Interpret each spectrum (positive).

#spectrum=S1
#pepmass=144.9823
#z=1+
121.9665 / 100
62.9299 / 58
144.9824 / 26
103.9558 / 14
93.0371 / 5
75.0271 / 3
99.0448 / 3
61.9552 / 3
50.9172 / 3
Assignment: Reads as inorganic or metal-containing ion. This scan alone may not settle the call. (p = 0.76). Elutes at 11.3 min.

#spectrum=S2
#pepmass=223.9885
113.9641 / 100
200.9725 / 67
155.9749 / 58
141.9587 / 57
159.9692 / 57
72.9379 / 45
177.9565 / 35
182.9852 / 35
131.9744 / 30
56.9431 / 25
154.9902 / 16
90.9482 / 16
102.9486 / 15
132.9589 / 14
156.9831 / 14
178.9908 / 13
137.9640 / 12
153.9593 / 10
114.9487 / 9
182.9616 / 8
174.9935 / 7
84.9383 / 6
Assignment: Reads as inorganic or metal-containing ion. (p = 0.80). Elutes at 11.3 min.

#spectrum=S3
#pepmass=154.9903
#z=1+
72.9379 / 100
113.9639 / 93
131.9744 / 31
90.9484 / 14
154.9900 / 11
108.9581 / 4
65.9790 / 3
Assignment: Reads as inorganic or metal-containing ion. (p = 0.80). Elutes at 11.3 min.

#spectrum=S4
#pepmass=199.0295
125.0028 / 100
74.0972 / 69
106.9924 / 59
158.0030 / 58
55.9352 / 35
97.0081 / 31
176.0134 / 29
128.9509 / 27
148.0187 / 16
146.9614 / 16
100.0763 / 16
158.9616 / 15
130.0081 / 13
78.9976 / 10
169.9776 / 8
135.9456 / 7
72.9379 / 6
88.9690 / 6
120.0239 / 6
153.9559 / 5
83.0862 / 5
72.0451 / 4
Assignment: No confident formula. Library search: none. Elutes at 11.3 min.

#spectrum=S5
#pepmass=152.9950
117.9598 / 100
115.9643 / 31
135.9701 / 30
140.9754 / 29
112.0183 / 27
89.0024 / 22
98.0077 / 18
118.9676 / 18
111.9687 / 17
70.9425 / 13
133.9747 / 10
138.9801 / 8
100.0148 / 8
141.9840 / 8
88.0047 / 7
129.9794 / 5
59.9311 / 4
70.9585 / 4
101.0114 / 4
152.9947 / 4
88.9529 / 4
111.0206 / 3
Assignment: Reads as inorganic or metal-containing ion. (p = 0.80). Elutes at 11.3 min.

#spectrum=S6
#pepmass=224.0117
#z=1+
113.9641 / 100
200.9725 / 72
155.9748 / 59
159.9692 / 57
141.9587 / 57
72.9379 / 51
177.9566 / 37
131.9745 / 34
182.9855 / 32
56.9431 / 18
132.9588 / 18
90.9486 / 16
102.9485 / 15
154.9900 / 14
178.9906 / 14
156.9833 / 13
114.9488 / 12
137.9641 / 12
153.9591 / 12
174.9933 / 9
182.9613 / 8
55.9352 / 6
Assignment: Reads as inorganic or metal-containing ion. (p = 0.80). Elutes at 11.3 min.

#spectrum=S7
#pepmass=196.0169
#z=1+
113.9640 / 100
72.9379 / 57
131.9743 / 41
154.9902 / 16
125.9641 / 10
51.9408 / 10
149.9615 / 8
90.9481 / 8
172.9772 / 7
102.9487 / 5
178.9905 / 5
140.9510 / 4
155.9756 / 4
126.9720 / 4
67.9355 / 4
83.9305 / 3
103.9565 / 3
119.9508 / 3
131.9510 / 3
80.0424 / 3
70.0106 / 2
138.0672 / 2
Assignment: Reads as inorganic or metal-containing ion. (p = 0.80). Elutes at 11.3 min.

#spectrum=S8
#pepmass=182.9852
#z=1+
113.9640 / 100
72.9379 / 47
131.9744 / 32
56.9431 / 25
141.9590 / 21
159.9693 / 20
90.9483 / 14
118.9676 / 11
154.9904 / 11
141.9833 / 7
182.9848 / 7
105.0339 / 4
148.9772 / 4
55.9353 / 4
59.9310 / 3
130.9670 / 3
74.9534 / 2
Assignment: Reads as inorganic or metal-containing ion. (p = 0.80). Elutes at 11.3 min.

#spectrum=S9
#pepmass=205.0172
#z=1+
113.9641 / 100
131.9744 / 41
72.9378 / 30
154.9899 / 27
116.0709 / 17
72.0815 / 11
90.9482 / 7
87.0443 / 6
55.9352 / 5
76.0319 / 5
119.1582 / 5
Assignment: Reads as inorganic or metal-containing ion. (p = 0.80). Elutes at 11.3 min.

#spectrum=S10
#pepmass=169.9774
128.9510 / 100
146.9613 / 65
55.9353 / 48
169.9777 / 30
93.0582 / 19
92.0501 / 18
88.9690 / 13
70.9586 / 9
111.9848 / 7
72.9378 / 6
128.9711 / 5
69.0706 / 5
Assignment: Reads as inorganic or metal-containing ion. (p = 0.80). Elutes at 11.3 min.

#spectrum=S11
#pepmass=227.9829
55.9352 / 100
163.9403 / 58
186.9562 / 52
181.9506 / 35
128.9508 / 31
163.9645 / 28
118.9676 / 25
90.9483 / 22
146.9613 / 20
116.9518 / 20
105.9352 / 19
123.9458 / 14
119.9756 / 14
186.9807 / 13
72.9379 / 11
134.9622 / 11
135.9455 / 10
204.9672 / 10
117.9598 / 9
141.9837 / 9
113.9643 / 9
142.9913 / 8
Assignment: Reads as inorganic or metal-containing ion. (p = 0.80). Elutes at 11.2 min.

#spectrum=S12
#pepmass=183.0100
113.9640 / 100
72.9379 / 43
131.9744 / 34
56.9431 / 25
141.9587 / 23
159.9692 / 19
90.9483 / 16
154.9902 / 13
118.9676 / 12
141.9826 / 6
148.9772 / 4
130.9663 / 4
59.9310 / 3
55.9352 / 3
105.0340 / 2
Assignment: Reads as inorganic or metal-containing ion. (p = 0.80). Elutes at 11.3 min.

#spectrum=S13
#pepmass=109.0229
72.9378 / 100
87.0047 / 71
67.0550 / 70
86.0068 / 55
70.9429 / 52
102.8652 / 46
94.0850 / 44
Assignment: Reads as inorganic or metal-containing ion. This scan alone may not settle the call. (p = 0.78). Elutes at 11.3 min.

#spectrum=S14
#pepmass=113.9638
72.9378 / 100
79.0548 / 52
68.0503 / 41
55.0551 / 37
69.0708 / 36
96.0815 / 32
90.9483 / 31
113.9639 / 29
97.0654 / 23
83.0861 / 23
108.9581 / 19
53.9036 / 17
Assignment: Probably not a sample metabolite as such: iron adduct ion, FeC2H4NO+. (p = 0.97). Elutes at 11.3 min.

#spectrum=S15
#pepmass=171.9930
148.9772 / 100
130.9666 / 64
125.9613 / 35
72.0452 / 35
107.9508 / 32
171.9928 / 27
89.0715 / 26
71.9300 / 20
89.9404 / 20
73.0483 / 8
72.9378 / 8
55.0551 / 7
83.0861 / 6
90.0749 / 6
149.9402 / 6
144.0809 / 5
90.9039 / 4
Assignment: Probably not a sample metabolite as such: iron adduct ion, FeC4H8N2O2+. (p = 0.90). Elutes at 11.3 min.

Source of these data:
Instrument: Q Exactive
Run details: method: C18 positive, Q Exactive Plus; run type: blank
Dataset: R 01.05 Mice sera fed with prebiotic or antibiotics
